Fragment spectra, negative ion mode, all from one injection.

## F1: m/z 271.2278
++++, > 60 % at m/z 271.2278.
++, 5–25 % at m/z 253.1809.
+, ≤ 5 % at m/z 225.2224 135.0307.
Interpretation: Ion formula C16H31O3-; adduct and structure open. tR 373 s. Collision energy 25.

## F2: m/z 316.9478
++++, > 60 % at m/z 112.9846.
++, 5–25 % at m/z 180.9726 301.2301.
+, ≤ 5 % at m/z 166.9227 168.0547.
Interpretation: Likely inorganic or metal-containing ion. Estimated probability 0.65. tR 373 s. Collision energy 25.

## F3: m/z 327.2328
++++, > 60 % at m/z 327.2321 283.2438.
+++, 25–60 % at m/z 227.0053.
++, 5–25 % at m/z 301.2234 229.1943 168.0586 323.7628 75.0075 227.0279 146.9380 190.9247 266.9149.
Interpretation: Best ion formula, uncertain: C22H31O2-. Possibly formed in the source. tR 374 s. Collision energy 25.

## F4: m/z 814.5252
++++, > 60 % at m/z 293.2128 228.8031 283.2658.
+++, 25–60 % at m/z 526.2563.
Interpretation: Tentatively the lipid PC 34:4;O (C42H76NO9P, [M+HCOO]-). tR 375 s. Collision energy 25.

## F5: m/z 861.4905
++++, > 60 % at m/z 279.2329 [C18H31O2-] 303.2328 [C20H31O2-] 793.5021 [C44H74O10P- loss of CHNaO2].
+, ≤ 5 % at m/z 259.2428 [C19H31-] 301.2464 301.2038.
Interpretation: Best ion formula, uncertain: C45H75NaO12P-. tR 375 s. Collision energy 25.

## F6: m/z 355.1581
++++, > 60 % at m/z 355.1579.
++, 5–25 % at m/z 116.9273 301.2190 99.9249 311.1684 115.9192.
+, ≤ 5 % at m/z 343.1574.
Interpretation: Likely iron adduct ion: FeC17H31O4-. Estimated probability 0.54. tR 377 s. Collision energy 25.

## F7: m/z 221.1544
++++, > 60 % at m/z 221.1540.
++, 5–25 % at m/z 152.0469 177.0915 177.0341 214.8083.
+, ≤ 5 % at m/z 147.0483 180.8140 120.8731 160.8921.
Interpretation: Ion formula C14H21O2-; adduct and structure open. Possibly formed in the source. The spectrum may be mixed. tR 378 s. Collision energy 25.

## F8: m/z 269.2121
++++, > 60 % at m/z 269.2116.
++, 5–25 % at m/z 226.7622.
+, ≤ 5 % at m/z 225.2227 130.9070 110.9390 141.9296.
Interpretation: Ion formula C16H29O3-; adduct and structure open. This scan alone may not settle the call. tR 379 s. Collision energy 25.

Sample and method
Source: Mus musculus
Acquired on: Thermo Q Exactive Plus Orbitrap
Treatment: 24 h fasting, no NAC
Genotype: wild type
Material: liver
Method: negative mode, reversed phase C18
Sample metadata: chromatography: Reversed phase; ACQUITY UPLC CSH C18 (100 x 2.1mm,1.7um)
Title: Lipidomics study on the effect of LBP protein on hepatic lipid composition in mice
